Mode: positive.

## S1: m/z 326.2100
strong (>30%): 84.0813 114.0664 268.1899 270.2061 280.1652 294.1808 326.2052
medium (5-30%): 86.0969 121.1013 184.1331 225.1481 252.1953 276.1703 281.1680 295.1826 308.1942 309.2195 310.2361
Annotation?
Small ions: 114.0664 C4H8N3O+, 86.0969 C5H12N+, 84.0813 C5H10N+. Possible markers: 86.0969 (leucine or isoleucine immonium), 84.0813 (lysine or pipecolate immonium). No confident formula. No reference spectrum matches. Observed at 2.6 min.

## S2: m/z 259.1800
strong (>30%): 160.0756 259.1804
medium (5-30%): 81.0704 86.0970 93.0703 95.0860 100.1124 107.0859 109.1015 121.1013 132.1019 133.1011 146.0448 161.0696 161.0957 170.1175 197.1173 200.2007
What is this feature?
Small ions: 100.1124 C6H14N+, 95.0860 C7H11+, 86.0970 C5H12N+. Possible markers: 86.0970 (leucine or isoleucine immonium). No confident formula. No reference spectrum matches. Observed at 2.6 min.

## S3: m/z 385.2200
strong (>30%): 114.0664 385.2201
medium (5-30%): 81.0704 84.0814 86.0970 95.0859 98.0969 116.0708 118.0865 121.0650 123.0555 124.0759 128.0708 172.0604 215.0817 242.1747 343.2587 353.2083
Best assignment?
Small ions: 114.0664 C4H8N3O+, 98.0969 C6H12N+, 86.0970 C5H12N+. Possible markers: 86.0970 (leucine or isoleucine immonium). No confident formula. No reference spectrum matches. Observed at 2.6 min.

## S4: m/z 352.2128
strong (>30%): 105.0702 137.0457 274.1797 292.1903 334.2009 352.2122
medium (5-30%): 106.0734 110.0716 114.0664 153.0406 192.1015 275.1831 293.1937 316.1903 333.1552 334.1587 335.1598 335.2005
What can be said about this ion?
Tentative composition C19H30NO5+. (p = 0.57). Observed at 2.6 min.

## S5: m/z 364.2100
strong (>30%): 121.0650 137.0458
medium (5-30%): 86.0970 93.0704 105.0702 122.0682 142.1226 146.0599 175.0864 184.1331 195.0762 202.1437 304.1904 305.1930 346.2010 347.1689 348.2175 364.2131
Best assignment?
Neutral losses: C2H4O2 to 304.1904. Small ions: 137.0458 C5H5N4O+, 121.0650 C8H9O+, 105.0702 C8H9+. No confident formula. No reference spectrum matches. Observed at 2.6 min.

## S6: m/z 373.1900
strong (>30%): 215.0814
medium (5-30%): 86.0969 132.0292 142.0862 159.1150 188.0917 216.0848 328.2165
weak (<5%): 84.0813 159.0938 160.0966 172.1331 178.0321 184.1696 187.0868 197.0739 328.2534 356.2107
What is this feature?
Small ions: 142.0862 C7H12NO2+, 86.0969 C5H12N+. Candidate ion formulas, none certain: C16H29N4O4S+, score 0.17. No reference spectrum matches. Observed at 2.6 min.

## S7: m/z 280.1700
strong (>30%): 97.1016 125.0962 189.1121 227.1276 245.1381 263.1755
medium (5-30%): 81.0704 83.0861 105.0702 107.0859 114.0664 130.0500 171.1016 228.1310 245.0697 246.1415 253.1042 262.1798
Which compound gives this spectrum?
Small ions: 107.0859 C8H11+, 97.1016 C7H13+, 83.0861 C6H11+. No confident formula. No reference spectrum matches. Observed at 2.6 min.

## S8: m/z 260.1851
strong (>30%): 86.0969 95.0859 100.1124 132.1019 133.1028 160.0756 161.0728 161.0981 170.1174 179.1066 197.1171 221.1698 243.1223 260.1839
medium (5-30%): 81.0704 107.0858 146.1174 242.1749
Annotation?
Neutral losses: H2O to 242.1749. Small ions: 100.1124 C6H14N+, 95.0859 C7H11+, 86.0969 C5H12N+. Possible markers: 86.0969 (leucine or isoleucine immonium). No confident formula. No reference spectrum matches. Observed at 2.6 min.

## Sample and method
Source given for the study: Homo sapiens
Acquired on: Q Exactive
Preparation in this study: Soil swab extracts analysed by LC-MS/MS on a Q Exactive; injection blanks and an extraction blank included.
Health: post rupture
Setting: pine forest
Treatment: corpse decomposition
Time: 14 days since placement
Material: soil beneath corpse left hip
Data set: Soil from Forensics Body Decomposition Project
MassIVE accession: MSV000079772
